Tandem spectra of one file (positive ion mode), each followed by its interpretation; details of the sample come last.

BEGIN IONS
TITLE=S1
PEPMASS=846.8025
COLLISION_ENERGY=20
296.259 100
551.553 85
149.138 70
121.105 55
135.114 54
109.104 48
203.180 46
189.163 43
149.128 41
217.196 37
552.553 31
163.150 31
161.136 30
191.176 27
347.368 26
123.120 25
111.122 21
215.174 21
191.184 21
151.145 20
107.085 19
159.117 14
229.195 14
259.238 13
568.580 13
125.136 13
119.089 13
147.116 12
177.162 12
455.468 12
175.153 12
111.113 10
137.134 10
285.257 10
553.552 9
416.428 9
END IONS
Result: By mass alone: 159.117 C12H15+, 149.128 C6H17N2O2+, 137.134 C10H17+. No confident formula. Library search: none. Eluted at 9.9 min.

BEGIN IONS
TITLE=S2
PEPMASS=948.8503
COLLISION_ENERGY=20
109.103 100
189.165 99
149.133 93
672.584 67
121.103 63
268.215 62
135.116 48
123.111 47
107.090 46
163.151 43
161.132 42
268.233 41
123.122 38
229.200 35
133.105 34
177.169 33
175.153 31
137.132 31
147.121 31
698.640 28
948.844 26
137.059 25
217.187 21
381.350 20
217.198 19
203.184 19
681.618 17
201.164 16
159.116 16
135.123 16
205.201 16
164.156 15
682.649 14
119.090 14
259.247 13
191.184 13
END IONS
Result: By mass alone: 161.132 C12H17+, 149.133 C11H17+. No confident formula. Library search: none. Eluted at 9.9 min.

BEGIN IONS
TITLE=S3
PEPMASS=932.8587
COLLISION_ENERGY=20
633.578 100
634.580 56 C40H76NO4+
603.533 49 C39H71O4+
605.550 42 C39H73O4+
932.858 31 C59H114NO6+ precursor
631.574 20
606.548 18 C38H72NO4+
604.530 16 C38H70NO4+
635.592 14
632.568 14
631.547 10
917.829 9
577.518 8 C37H69O4+
578.521 6
607.565 5 C39H75O4+
265.251 5
END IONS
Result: Ion formula C59H114NO6+; adduct and structure open. (p = 1.00). Eluted at 10.0 min.

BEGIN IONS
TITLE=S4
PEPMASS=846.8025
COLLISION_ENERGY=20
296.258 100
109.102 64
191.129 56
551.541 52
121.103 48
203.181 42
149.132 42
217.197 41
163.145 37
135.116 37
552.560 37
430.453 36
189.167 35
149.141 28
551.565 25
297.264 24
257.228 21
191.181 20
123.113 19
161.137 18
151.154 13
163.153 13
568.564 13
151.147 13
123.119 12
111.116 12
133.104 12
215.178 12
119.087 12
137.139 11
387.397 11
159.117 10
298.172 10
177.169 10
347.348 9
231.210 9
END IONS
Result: By mass alone: 159.117 C12H15+, 149.141 C5H17N4O+, 119.087 C9H11+, 109.102 C8H13+. No confident formula. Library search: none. Eluted at 10.0 min.

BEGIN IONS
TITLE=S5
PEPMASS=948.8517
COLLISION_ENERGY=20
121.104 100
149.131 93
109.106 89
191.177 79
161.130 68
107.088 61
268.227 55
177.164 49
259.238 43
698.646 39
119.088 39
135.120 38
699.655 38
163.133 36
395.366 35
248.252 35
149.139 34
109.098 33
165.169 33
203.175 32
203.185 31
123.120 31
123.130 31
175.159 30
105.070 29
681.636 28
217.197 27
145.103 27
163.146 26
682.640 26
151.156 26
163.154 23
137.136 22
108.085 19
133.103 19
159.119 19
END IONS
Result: By mass alone: 163.133 C8H19O3+, 145.103 C11H13+, 105.070 C8H9+. No confident formula. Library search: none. Eluted at 10.0 min.

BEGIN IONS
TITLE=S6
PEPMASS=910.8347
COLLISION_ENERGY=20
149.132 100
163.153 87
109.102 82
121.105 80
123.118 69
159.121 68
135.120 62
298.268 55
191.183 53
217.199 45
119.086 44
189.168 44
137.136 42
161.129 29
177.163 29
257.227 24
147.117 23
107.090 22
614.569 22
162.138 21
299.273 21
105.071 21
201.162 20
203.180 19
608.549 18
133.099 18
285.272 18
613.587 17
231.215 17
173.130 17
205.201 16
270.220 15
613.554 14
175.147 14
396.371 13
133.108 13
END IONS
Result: By mass alone: 149.132 C11H17+, 147.117 C11H15+, 119.086 C9H11+, 109.102 C8H13+, 105.071 C8H9+. No confident formula. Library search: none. Eluted at 10.0 min.

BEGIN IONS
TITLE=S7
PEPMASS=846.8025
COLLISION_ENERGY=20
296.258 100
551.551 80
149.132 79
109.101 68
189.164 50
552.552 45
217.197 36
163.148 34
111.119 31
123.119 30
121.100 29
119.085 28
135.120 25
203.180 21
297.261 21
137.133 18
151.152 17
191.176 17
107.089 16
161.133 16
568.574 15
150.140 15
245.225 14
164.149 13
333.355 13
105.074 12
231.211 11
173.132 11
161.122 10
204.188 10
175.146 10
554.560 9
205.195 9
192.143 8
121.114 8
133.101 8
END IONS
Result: By mass alone: 163.148 C12H19+, 161.133 C12H17+, 137.133 C10H17+, 109.101 C8H13+. No confident formula. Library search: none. Eluted at 10.0 min.

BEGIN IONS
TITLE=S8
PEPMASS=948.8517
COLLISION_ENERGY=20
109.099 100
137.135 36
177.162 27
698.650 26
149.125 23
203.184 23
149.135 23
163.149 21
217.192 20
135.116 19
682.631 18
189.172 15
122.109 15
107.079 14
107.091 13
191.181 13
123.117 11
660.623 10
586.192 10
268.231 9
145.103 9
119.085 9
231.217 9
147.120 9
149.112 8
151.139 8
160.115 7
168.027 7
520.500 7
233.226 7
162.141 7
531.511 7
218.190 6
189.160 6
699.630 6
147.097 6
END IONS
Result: By mass alone: 163.149 C12H19+, 119.085 C9H11+. No confident formula. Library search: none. Eluted at 10.0 min.

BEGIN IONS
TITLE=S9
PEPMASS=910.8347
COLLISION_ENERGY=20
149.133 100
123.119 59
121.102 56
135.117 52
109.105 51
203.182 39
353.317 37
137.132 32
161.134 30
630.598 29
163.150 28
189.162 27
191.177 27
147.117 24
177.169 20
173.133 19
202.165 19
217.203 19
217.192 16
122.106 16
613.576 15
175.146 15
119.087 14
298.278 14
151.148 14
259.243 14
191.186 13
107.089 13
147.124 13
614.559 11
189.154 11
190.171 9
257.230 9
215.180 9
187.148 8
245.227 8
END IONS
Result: By mass alone: 173.133 C13H17+, 151.148 C11H19+, 149.133 C11H17+, 147.124 C5H15N4O+, 147.117 C11H15+. No confident formula. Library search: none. Eluted at 10.0 min.

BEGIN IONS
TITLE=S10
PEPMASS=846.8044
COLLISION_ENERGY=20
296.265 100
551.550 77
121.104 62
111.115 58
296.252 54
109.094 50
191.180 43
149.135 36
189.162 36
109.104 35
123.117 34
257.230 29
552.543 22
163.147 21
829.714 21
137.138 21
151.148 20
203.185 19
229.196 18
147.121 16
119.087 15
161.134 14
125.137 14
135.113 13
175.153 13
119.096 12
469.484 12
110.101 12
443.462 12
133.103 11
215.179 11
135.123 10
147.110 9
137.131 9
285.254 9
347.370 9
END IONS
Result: By mass alone: 151.148 C11H19+, 119.087 C9H11+. No confident formula. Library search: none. Eluted at 10.0 min.

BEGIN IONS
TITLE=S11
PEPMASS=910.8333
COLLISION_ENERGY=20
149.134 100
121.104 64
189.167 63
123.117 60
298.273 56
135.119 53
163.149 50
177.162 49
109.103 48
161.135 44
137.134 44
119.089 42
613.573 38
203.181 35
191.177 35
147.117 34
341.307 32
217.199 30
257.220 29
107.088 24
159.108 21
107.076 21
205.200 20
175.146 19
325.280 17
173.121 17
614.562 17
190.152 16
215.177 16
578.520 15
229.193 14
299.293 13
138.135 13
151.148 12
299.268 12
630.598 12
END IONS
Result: By mass alone: 163.149 C12H19+, 151.148 C11H19+, 147.117 C11H15+, 137.134 C10H17+. No confident formula. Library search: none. Eluted at 10.0 min.

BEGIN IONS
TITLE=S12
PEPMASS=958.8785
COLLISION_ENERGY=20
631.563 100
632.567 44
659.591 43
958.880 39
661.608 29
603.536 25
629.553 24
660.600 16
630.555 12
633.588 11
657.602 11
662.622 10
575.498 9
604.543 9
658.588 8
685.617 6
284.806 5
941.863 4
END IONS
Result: Ion formula C61H116NO6+; adduct and structure open. Eluted at 10.0 min.

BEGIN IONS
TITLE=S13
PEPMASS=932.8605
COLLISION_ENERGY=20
603.540 100 C39H71O4+
633.585 91 C41H77O4+
635.592 71
631.559 63 C40H73NO4+•
604.536 34
660.595 31 C42H78NO4+
575.498 26
632.566 25 C40H74NO4+
659.594 25
634.589 18
604.557 17
636.575 14
135.078 12
576.507 10
634.559 9
606.560 8
659.619 7 C40H83O6+
263.235 6
637.579 6
636.611 6
915.824 6
605.530 6
605.582 5
605.554 5 C39H73O4+
109.103 5
123.114 5
620.221 5
631.513 4
121.096 4
END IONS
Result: Ion formula C59H114NO6+; adduct and structure open. This scan alone may not settle the call. (p = 0.98). Eluted at 10.0 min.

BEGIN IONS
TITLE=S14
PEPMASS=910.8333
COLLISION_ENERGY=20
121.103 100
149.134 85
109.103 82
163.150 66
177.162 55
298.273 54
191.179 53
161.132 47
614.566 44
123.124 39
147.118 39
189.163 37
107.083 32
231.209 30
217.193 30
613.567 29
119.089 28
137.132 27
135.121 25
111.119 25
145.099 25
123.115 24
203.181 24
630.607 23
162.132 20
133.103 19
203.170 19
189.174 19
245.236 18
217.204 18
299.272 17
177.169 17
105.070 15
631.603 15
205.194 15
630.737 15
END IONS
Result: By mass alone: 147.118 C11H15+, 105.070 C8H9+. No confident formula. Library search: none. Eluted at 10.0 min.

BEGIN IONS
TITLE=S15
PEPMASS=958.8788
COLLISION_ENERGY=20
631.563 100
661.613 47 C43H81O4+
958.873 41 C61H116NO6+ precursor
629.551 37 C41H73O4+
659.591 29 C42H77NO4+•
632.567 26
603.535 26 C39H71O4+
662.614 22
657.574 21 C42H75NO4+•
633.568 19 C40H75NO4+•
630.548 17 C40H72NO4+
661.587 13
660.601 11
604.540 11
685.596 8
658.579 7
632.594 7
263.229 6
657.608 6
109.102 6 C8H13+
576.499 5 C36H66NO4+
632.517 5
575.510 5
121.095 4
END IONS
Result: Ion formula C61H116NO6+; adduct and structure open. (p = 0.95). Eluted at 10.0 min.

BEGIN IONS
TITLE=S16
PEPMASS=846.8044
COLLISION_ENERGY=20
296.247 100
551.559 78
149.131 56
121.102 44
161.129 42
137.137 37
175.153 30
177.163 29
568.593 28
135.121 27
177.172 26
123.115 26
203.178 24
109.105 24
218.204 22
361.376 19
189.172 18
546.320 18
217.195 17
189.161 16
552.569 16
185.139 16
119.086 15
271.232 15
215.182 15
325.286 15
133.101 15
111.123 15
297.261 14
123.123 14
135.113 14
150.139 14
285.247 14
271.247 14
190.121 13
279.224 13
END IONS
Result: By mass alone: 133.101 C10H13+, 119.086 C9H11+. No confident formula. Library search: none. Eluted at 10.0 min.

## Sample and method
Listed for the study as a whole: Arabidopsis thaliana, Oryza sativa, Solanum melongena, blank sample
Acquired on: Waters XEVO-G2QTOF
Project: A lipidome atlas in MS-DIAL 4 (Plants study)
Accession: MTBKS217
